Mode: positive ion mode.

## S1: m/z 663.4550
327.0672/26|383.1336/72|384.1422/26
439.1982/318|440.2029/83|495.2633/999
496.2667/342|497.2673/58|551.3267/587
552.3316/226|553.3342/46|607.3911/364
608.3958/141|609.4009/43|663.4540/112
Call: Composition C42H64O4P+; not identified further. A better scan would help confirm this. tR 8.4 min.

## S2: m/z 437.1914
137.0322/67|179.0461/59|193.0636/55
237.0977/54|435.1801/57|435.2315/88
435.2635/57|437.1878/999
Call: Tentative composition C25H29N2O3S+. A better scan would help confirm this. tR 8.6 min.

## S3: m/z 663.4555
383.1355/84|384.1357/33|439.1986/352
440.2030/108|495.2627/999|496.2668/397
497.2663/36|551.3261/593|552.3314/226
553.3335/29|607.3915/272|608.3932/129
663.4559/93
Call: Composition C42H64O4P+; not identified further. A better scan would help confirm this. tR 8.4 min.

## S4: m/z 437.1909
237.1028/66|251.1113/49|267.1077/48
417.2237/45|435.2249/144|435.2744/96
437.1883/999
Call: Tentative composition C25H29N2O3S+. A better scan would help confirm this. tR 8.6 min.

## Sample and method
Acquired on: impact HD
Run type: blank
Dataset: Trachymyrmex septentrionalis fungus gardens - NJ2017-NC2019
Tags: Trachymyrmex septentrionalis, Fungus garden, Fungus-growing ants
